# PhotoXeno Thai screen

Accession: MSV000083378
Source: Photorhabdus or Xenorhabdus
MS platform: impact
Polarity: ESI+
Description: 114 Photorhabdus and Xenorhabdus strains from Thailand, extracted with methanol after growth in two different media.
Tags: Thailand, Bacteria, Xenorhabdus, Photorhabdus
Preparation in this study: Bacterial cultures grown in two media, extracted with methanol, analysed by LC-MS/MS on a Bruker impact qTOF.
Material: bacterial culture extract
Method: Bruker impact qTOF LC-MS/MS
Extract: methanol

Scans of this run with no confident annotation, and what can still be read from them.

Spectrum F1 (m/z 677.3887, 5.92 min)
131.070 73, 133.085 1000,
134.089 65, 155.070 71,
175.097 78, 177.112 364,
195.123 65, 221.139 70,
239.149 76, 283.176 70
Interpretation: Ranked ion formulas (unconfirmed): C37H57O11+ 0.14. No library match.

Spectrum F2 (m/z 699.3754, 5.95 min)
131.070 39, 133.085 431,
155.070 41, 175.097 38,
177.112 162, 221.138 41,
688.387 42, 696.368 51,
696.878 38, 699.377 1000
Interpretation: Ranked ion formulas (unconfirmed): C42H50F3N4O2+ 0.36; C32H59O16+ 0.09. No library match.

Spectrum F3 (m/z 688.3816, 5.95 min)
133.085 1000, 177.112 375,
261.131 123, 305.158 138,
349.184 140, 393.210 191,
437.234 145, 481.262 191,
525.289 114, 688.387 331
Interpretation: Ranked ion formulas (unconfirmed): C41H54NO8+ 0.14; C34H58NO13+ 0.11. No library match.

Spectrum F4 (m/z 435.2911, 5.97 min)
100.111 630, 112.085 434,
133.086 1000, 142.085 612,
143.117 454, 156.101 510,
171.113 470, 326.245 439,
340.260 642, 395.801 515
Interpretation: Low-mass fragments fit 100.111 C6H14N+. No confident formula. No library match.

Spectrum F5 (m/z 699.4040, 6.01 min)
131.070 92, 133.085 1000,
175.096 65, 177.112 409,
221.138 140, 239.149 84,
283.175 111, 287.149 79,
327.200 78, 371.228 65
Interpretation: Ranked ion formulas (unconfirmed): C40H59O10+ 0.23. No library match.

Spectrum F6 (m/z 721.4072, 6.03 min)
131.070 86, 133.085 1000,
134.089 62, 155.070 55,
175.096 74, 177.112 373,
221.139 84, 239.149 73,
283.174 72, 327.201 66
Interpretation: Ranked ion formulas (unconfirmed): C39H61O12+ 0.13. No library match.

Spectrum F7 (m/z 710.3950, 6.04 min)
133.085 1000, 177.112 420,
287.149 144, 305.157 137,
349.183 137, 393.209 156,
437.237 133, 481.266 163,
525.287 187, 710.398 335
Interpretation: Ranked ion formulas (unconfirmed): C33H60NO15+ 0.17. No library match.

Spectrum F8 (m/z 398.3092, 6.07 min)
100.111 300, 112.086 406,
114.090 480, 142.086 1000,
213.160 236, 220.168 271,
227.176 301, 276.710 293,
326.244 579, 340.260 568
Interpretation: Low-mass fragments fit 100.111 C6H14N+. No confident formula. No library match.

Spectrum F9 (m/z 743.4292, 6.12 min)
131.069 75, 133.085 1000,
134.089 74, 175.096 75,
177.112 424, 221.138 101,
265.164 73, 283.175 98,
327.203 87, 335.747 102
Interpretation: Ranked ion formulas (unconfirmed): C42H63O11+ 0.19. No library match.

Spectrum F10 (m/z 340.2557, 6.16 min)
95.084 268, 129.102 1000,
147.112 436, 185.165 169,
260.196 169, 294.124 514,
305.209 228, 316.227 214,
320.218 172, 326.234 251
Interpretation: No confident formula. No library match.

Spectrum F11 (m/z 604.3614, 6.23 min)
102.066 172, 124.080 114,
133.085 1000, 155.098 151,
177.111 488, 221.139 226,
243.152 141, 434.833 216,
481.260 120 C22H41O11+ loss of C8H13N, 561.969 117
Interpretation: Best ion formula, uncertain: C30H54NO11+. A better scan would help confirm this. (p = 0.80)

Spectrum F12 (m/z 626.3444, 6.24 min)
102.066 230, 124.080 170,
133.085 1000, 146.093 126 C8H13NNa+,
155.098 255, 177.112 523,
199.125 184, 221.139 194 C10H21O5+,
434.834 215, 626.350 129 C30H53NNaO11+ (precursor)
Interpretation: Best ion formula, uncertain: C30H53NNaO11+. This ion alone may not settle the call. (p = 0.80)

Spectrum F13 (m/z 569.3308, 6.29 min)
131.070 77 C6H11O3+, 133.085 1000,
134.088 75, 177.112 461,
221.139 122, 283.176 61,
371.227 61, 415.254 68,
459.280 64 C26H39N2O5+ loss of C5H6N2O, 569.337 159
Interpretation: Best ion formula, uncertain: C31H45N4O6+. This ion alone may not settle the call. (p = 0.59)

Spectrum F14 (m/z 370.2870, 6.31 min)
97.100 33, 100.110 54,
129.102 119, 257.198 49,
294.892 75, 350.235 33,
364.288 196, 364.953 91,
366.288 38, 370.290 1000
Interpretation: Low-mass fragments fit 100.110 C6H14N+, 97.100 C7H13+. No confident formula. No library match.

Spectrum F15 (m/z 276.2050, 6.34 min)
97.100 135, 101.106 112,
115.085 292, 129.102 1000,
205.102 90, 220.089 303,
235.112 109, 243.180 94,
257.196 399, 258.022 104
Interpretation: Low-mass fragments fit 115.085 C5H11N2O+, 101.106 C5H13N2+, 97.100 C7H13+. No confident formula. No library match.

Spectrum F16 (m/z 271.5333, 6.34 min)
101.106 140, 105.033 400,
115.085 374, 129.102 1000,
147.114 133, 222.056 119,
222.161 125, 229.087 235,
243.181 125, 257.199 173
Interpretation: No confident formula. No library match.

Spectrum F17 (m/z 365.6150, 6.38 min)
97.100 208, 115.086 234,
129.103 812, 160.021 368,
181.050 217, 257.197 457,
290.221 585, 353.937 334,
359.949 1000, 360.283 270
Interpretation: Low-mass fragments fit 115.086 C5H11N2O+, 97.100 C7H13+. No confident formula. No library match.

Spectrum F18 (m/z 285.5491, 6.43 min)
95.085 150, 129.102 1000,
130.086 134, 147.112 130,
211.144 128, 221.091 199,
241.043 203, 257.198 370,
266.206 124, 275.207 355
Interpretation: No confident formula. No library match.

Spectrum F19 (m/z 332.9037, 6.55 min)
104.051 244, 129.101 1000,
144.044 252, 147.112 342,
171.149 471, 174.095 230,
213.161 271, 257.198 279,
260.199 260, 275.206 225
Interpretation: No confident formula. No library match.

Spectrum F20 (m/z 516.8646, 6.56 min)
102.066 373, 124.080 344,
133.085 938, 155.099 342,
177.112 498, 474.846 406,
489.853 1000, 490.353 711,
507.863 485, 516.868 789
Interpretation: Precursor loses HCN to 489.853. No confident formula. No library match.

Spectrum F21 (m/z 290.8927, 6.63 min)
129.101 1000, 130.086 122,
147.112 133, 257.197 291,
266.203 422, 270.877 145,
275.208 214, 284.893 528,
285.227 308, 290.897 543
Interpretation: No confident formula. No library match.

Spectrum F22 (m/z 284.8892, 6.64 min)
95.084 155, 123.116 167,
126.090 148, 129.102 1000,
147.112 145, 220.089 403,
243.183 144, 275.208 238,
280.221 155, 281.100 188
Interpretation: No confident formula. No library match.

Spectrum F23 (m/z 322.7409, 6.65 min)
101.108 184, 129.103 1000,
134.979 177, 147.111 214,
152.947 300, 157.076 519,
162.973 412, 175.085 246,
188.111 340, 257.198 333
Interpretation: Low-mass fragments fit 101.108 C5H13N2+. No confident formula. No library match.

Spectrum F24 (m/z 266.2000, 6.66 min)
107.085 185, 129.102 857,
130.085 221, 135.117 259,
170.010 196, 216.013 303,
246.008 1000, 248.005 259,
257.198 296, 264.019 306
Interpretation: No confident formula. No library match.

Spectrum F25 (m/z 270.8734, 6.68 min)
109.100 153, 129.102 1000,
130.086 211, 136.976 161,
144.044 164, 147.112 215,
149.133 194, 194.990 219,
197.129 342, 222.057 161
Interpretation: No confident formula. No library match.

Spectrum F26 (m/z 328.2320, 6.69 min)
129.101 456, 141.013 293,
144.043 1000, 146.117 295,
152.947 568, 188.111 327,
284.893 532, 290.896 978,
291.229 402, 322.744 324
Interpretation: No confident formula. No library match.

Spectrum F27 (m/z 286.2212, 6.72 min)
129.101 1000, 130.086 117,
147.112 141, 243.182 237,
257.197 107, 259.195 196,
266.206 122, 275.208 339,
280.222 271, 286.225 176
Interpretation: No confident formula. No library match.

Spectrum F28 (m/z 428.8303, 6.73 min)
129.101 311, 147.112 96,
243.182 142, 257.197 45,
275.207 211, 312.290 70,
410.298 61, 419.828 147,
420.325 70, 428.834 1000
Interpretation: No confident formula. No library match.

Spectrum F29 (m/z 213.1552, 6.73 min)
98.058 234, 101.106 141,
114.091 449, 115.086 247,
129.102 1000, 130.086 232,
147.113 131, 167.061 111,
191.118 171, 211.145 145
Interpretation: Low-mass fragments fit 101.106 C5H13N2+. No confident formula. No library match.

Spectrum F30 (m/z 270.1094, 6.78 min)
95.085 459 C7H11+ loss of C9H5NO3, 100.074 729 C5H10NO+ loss of C11H6O2,
115.054 575 C9H7+ loss of C7H9NO3, 129.102 1000,
133.063 290 C9H9O+ loss of C7H7NO2, 134.919 304,
136.984 280, 143.058 271,
144.043 314 C9H6NO+ loss of C7H10O2, 193.101 575 C15H13+ loss of CH3NO3
Interpretation: Likely formula C16H15NO3 ([M+H]+, ion C16H16NO3+). A better scan would help confirm this. (p = 0.72)

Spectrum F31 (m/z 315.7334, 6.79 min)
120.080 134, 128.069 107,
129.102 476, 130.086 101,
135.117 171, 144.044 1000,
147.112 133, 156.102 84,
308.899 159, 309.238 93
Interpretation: No confident formula. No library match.

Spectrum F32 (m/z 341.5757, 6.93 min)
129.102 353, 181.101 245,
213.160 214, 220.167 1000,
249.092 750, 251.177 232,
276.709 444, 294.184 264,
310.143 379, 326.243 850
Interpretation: No confident formula. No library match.

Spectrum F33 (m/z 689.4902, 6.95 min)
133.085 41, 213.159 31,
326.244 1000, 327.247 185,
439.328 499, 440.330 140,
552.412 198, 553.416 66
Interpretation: Best ion formula, uncertain: C37H65N6O6+. (p = 0.71).
Chance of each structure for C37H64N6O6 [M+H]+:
  CNC(C(=O)NC(C(=O)N(C)C(C(=O)N(C)C(C(=O)N(C)C(C(=O)NCCc1ccc(O)cc1)C(C)C)C(C)C)C(C)C)C(C)C)C(C)C (0.08)
  CNC(C(=O)NC(C(=O)N(C)C(C(=O)N(C)C(C(=O)N(C)C(C(=O)NCC(O)c1ccccc1)C(C)C)C(C)C)C(C)C)C(C)C)C(C)C (0.07)
  CNC(C(=O)NC(C(=O)N(C)C(C(=O)N(C)C(C(=O)N(C)C(C(=O)NCCc1ccccc1O)C(C)C)C(C)C)C(C)C)C(C)C)C(C)C (in silico) (0.05)
  CNC(C(=O)NC(C(=O)N(C)C(C(=O)N(C)C(C(=O)N(C)C(C(=O)NCCc1cccc(O)c1)C(C)C)C(C)C)C(C)C)C(C)C)C(C)C (in silico) (0.03)
  none of these (0.77)

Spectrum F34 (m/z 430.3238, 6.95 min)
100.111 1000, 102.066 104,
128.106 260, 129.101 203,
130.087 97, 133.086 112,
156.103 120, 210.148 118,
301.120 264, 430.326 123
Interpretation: Low-mass fragments fit 156.103 C8H14NO2+, 100.111 C6H14N+. Ranked ion formulas (unconfirmed): C22H44N3O5+ 0.19. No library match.
